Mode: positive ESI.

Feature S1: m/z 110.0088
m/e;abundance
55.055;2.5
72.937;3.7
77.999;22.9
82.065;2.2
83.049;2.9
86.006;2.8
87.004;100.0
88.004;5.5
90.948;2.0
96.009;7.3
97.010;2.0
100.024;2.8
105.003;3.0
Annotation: Probably not a sample metabolite as such: magnesium adduct ion, MgC3H4NO2+. RT = 10 s

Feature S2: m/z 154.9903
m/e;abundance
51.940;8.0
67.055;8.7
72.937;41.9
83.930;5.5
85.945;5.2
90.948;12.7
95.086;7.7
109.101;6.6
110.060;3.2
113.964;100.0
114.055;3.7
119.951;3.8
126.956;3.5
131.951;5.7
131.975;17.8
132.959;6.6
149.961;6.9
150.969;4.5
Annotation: Reads as inorganic or metal-containing ion. RT = 10 s

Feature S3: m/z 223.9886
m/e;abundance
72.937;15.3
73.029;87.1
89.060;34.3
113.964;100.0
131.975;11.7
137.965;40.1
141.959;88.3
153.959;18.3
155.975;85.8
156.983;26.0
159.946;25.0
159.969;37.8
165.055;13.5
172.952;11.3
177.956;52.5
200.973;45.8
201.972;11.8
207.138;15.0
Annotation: Reads as inorganic or metal-containing ion. RT = 10 s

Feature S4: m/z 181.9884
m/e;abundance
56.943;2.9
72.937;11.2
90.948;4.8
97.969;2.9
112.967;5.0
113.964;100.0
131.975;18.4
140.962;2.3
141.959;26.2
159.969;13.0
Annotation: Reads as inorganic or metal-containing ion. RT = 12 s

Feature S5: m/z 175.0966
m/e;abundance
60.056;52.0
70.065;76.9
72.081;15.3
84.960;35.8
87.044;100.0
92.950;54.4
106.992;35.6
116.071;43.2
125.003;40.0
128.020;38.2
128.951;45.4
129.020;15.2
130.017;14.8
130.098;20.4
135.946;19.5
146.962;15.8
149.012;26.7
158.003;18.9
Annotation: Fragments with one fitting formula: 130.098 C5H12N3O+, 116.071 C5H10NO2+, 87.044 C4H7O2+, 72.081 C4H10N+, 70.065 C4H8N+. Possible markers: 70.065 (proline immonium). RT = 12 s

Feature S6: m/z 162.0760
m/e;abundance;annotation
60.045;34.9;C2H6NO+
69.034;16.1;C4H5O+
72.045;67.2;C3H6NO+
84.044;35.9;C4H6NO+
84.960;100.0;
85.028;27.2;C4H5O2+
96.044;16.2;C5H6NO+
97.028;38.1;C5H5O2+
98.060;12.9;C5H8NO+
100.024;21.2;
102.970;12.1;
114.055;11.4;C5H8NO2+
122.071;29.1;
126.055;13.4;C6H8NO2+
127.039;13.3;C6H7O3+
143.997;9.3;
144.066;37.2;C6H10NO3+
162.076;55.2;C6H12NO4+ precursor
Annotation: Composition C6H12NO4+; not identified further. RT = 13 s

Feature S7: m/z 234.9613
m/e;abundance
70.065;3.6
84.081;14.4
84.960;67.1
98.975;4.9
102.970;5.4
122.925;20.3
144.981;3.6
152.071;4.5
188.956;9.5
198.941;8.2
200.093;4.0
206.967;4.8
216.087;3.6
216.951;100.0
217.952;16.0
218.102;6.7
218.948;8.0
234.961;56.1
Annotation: Precursor loses H2O to 216.951. RT = 13 s

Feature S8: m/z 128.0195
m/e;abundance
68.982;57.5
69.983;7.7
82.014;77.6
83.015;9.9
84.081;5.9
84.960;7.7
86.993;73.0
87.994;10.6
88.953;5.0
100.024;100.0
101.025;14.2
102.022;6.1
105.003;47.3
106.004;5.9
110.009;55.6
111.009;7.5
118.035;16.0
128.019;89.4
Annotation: Probably not a sample metabolite as such: magnesium adduct ion, MgC3H6NO3+. RT = 13 s

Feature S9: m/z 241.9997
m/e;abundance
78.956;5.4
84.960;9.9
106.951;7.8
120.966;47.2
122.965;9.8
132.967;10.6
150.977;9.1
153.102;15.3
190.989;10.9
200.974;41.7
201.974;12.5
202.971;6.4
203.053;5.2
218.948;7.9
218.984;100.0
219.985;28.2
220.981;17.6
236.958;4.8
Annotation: Reads as inorganic or metal-containing ion. RT = 13 s

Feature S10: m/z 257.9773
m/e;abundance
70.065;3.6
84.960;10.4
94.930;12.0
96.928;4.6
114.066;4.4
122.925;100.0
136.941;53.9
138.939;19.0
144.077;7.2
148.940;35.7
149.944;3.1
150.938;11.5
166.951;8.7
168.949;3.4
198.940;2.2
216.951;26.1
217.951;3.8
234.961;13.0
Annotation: Reads as inorganic or metal-containing ion. RT = 14 s

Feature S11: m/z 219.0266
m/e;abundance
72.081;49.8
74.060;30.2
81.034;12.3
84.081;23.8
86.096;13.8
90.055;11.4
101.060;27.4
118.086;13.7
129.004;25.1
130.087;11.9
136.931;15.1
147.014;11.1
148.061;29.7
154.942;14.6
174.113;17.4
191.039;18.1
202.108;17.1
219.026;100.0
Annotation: Fragments with one fitting formula: 90.055 C3H8NO2+, 81.034 C5H5O+, 74.060 C3H8NO+. RT = 15 s

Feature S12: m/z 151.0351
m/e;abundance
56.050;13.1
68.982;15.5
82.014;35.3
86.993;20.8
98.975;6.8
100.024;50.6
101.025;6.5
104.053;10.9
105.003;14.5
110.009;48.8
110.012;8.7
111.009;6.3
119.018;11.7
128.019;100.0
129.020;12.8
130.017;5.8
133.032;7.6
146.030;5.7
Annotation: Probably not a sample metabolite as such: magnesium adduct ion, MgC5H7N2O2+. This scan alone may not settle the call. RT = 16 s

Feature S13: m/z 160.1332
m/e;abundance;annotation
55.055;11.6;C4H7+
60.081;30.4;C3H10N+
70.065;12.8;C4H8N+
72.045;4.6;C3H6NO+
83.049;4.7;C5H7O+
84.044;4.8;C4H6NO+
84.081;10.7;C5H10N+
98.060;4.8;C5H8NO+
101.060;48.2;C5H9O2+
102.055;7.8;C4H8NO2+
102.091;9.7;C5H12NO+
114.091;8.5;C6H12NO+
126.092;14.7;C7H12NO+
133.035;9.1;
142.086;7.6;
143.118;8.9;
144.102;8.1;C7H14NO2+
160.133;100.0;C8H18NO2+ precursor
Annotation: Composition C8H18NO2+; not identified further. This scan alone may not settle the call. RT = 17 s

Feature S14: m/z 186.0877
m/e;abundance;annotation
70.065;4.0;C4H8N+
72.045;3.2;C3H6NO+
72.081;3.2;C4H10N+
87.055;8.4;C3H7N2O+
114.066;9.1;C4H8N3O+
115.050;6.7;C4H7N2O2+
116.071;9.3;C5H10NO2+
122.060;3.7;
128.071;7.0;C6H10NO2+
137.012;2.8;
139.087;3.5;
140.082;14.2;C6H10N3O+
140.107;3.6;
158.092;8.1;C6H12N3O2+
165.007;5.6;
168.077;5.1;C7H10N3O2+
169.097;3.0;
186.088;100.0;C7H12N3O3+ precursor
Annotation: Ion formula probably C7H12N3O3+. RT = 17 s

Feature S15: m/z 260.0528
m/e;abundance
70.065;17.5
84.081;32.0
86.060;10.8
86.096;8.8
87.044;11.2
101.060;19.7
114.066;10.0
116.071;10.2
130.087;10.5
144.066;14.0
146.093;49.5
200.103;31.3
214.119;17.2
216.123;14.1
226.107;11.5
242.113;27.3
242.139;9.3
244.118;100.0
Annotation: Fragments with one fitting formula: 116.071 C5H10NO2+, 114.066 C4H8N3O+, 101.060 C5H9O2+, 87.044 C4H7O2+, 86.060 C4H8NO+, 70.065 C4H8N+. Possible markers: 70.065 (proline immonium). RT = 18 s

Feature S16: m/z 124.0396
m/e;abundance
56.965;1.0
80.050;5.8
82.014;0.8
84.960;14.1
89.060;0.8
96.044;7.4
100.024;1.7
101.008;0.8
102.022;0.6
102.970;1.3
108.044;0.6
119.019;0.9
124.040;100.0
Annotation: Composition C6H6NO2+; not identified further. RT = 19 s

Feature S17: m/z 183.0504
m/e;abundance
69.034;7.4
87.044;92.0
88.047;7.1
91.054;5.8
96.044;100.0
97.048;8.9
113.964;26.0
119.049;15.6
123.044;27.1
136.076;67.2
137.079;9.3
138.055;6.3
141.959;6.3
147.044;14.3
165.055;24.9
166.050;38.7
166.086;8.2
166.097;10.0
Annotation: No annotation. RT = 19 s

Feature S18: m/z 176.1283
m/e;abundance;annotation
70.065;29.4;C4H8N+
72.081;78.6;C4H10N+
84.081;21.8;C5H10N+
88.039;34.8;C3H6NO2+
101.060;26.4;C5H9O2+
113.023;40.2;
113.071;20.6;
118.086;46.6;C5H12NO2+
129.102;48.2;
130.087;25.0;C6H12NO2+
130.123;19.8;C7H16NO+
132.084;23.9;
133.032;100.0;
134.045;29.8;
140.107;40.8;C8H14NO+
159.029;56.0;
159.076;29.6;
176.128;69.8;C8H18NO3+ precursor
Annotation: Ion C8H18NO3+, likely [M+H]+ of C8H17NO3; structure open. RT = 21 s.
Candidates for C8H17NO3 [M+H]+, with the chance of each: 5-(2-hydroxypropylamino)pentanoic acid, CC(O)CNCCCCC(=O)O: 33% | 5-(1-hydroxypropan-2-ylamino)pentanoic acid, CC(CO)NCCCCC(=O)O: 6% | something else: 61%

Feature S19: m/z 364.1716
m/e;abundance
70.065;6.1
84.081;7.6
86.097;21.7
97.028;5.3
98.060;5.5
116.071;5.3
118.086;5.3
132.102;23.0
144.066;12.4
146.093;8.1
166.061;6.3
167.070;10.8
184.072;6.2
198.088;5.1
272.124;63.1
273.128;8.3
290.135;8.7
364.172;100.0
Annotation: Ranked ion formulas (unconfirmed): C14H26N3O8+, score 0.68. The first would be C14H25N3O8 as [M+H]+. Under C14H26N3O8+: fragment formulas: 290.135 C11H20N3O6+, 272.124 C11H18N3O5+, 198.088 C8H12N3O3+, 184.072 C7H10N3O3+, 167.070 C9H11O3+, 166.061 C7H8N3O2+, 146.093 C5H12N3O2+, 144.066 C6H10NO3+, 132.102 C6H14NO2+, 118.086 C5H12NO2+, 116.071 C5H10NO2+, 98.060 C5H8NO+, 97.028 C5H5O2+, 86.097 C5H12N+, 84.081 C5H10N+, 70.065 C4H8N+. RT = 21 s

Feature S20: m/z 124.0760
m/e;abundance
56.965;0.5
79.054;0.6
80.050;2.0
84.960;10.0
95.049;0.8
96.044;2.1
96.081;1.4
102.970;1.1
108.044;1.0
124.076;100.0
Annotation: Ion formula probably C7H10NO+. This scan alone may not settle the call. RT = 21 s

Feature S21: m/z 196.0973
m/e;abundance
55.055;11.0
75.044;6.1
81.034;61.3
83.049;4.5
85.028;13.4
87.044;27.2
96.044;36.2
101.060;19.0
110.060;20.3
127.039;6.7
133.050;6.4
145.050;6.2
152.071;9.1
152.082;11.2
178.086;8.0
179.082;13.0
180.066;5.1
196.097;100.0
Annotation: Ranked ion formulas (unconfirmed): C10H14NO3+, score 0.82. The first would be C10H13NO3 as [M+H]+. Under C10H14NO3+: fragment formulas: 180.066 C9H10NO3+, 178.086 C10H12NO2+, 152.071 C8H10NO2+, 127.039 C6H7O3+, 110.060 C6H8NO+, 101.060 C5H9O2+, 96.044 C5H6NO+, 87.044 C4H7O2+, 85.028 C4H5O2+, 83.049 C5H7O+, 81.034 C5H5O+, 75.044 C3H7O2+, 55.055 C4H7+. Precursor loses H2O to 178.086. RT = 22 s

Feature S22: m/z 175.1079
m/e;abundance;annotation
70.065;32.1;C4H8N+
72.081;100.0;C4H10N+
86.060;22.2;C4H8NO+
87.044;18.5;C4H7O2+
88.039;24.8;C3H6NO2+
112.076;33.3;C6H10NO+
113.023;44.3;
113.071;19.1;C5H9N2O+
116.071;19.9;C5H10NO2+
118.086;69.0;C5H12NO2+
128.071;25.7;C6H10NO2+
129.102;72.6;C6H13N2O+
130.087;23.2;C6H12NO2+
130.123;43.2;
134.045;22.9;
140.107;21.6;
159.029;70.7;
159.076;27.6;C6H11N2O3+
Annotation: Likely Gly-Val, CC(C)C(NC(=O)CN)C(=O)O or a close isomer (C7H14N2O3, [M+H]+). Class: Carboxylic acids and derivatives. RT = 23 s.
Candidates for C7H14N2O3 [M+H]+, with the chance of each: Gly-Val, CC(C)C(NC(=O)CN)C(=O)O: 82% | something else: 18%

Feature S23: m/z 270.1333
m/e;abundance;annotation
55.055;8.5;C4H7+
70.065;6.9;C4H8N+
83.049;5.5;C5H7O+
84.081;12.2;C5H10N+
85.028;7.5;C4H5O2+
101.060;16.8;C5H9O2+
113.964;12.9;
137.046;6.1;
143.070;6.8;C7H11O3+
152.071;12.4;C8H10NO2+
170.081;21.7;C8H12NO3+
181.990;6.5;
209.985;6.7;
211.108;6.2;
225.123;8.2;
252.123;8.5;C13H18NO4+
253.118;8.1;
270.133;100.0;C13H20NO5+ precursor
Annotation: Ion formula probably C13H20NO5+. Another ion of the same compound would help confirm this. RT = 24 s

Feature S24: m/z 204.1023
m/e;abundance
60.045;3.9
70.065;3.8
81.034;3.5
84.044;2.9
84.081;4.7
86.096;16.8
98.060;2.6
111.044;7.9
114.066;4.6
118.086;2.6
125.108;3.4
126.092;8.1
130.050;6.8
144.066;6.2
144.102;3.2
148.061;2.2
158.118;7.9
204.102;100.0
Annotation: Ion formula probably C12H14NO2+. RT = 24 s

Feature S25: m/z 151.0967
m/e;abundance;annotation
56.050;7.3;
82.014;7.3;
86.993;4.9;
89.060;100.0;C4H9O2+
90.063;5.0;
95.049;3.2;
100.024;17.5;
104.053;4.8;
105.003;5.4;
106.065;3.6;
110.009;8.7;
110.035;3.0;
124.076;4.4;
128.019;29.7;
129.020;3.6;
133.032;4.0;
134.097;6.5;
151.095;11.6;C6H15O4+ precursor
Annotation: [M+H]+ of C6H14O4; a weak lead is Triethylene glycol, OCCOCCOCCO or something close to it. RT = 24 s.
Candidates for C6H14O4 [M+H]+, with the chance of each: Triethylene glycol, OCCOCCOCCO: 45% | something else: 55%

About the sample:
Organism or sample type: Homo sapiens
Acquired on: Q Exactive
Study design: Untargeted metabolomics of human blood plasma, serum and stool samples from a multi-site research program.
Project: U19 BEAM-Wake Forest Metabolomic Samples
Tags: Serum, Plasma, Fecal
MassIVE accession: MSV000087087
